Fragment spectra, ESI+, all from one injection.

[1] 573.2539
# top (above 50% of base peak)
217.1189 [C10H13N6+] 387.1891 [C21H27N2O5+]
# high (15-50%)
155.0809 [C7H11N2O2+] 171.0747 [C7H11N2O3+] 189.0891 [C10H11N3O+•] 268.1282 [C12H18N3O4+] 274.1345 [C6H20N5O7+] 302.1342 [C12H20N3O6+] 388.1964 416.1731
# mid (4-15%)
86.0643 116.0703 [C5H10NO2+] 127.0849 141.0641 159.0750 [C6H11N2O3+] 187.0688 [C5H9N5O3+•] 199.1063 [C9H15N2O3+] 228.0923 275.1082 284.1222 [C12H18N3O5+] 417.1729 [C19H29O10+] 420.7306
Annotation: C23H37N6O11+; most likely C23H36N6O11 as [M+H]+. No structure assigned. This scan alone may not settle the call. (p = 0.83). Observed at 1.0 min.
Chance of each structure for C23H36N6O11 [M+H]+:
CC(O)C(NC(=O)C1CCCN1C(=O)CNC(=O)C1CC(O)CN1C(=O)C(CCC(=O)O)NC(=O)CN)C(=O)O (in silico): 13%
not listed: 87%

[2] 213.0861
# top (above 50% of base peak)
125.0706 [C6H9N2O+ (loss of C3H4O3)]
# mid (4-15%)
82.0626 84.0820 84.9594 91.0563 99.0881 103.0560 110.0706 116.0668 126.0733 127.0847 153.0656 [C7H9N2O2+ (loss of C2H4O2)] 155.0810 [C7H11N2O2+ (loss of C2H2O2)] 195.0761 [C9H11N2O3+ (loss of H2O)] 213.0834 [precursor]
# low (below 4%)
98.0593 98.1018 136.0876 136.9278 196.0808 197.0940 211.1491
Annotation: C9H13N2O4+; most likely C9H12N2O4 as [M+H]+. No structure assigned. Class: Carboxylic acids and derivatives. This scan alone may not settle the call. (p = 0.88). Observed at 1.0 min.
Chance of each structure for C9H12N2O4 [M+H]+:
O=C(O)CC1NC(=O)C2CCCN2C1=O: 47%
not listed: 53%

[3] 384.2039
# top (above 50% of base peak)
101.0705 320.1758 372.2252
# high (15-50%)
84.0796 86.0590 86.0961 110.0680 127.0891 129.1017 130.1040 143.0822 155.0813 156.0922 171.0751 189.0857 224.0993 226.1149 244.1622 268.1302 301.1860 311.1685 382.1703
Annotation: Small ions: 171.0751 C7H11N2O3+, 155.0813 C7H11N2O2+, 129.1017 C6H13N2O+, 101.0705 C4H9N2O+, 86.0961 C5H12N+, 86.0590 C4H8NO+. No formula scored well. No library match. Observed at 1.0 min.

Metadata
Species: Cutibacterium acnes
MS platform: maXis
Preparation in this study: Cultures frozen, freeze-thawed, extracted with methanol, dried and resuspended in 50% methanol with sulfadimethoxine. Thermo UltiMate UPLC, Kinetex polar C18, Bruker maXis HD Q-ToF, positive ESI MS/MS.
Sample metadata: material: bacterial culture; strain: Propionibacterium acnes HL050PA2; time: 72 h anaerobic incubation; medium: fecal culture medium with bile salts; extract: methanol; method: polar C18 reverse phase, positive ESI, maXis Q-ToF
Project: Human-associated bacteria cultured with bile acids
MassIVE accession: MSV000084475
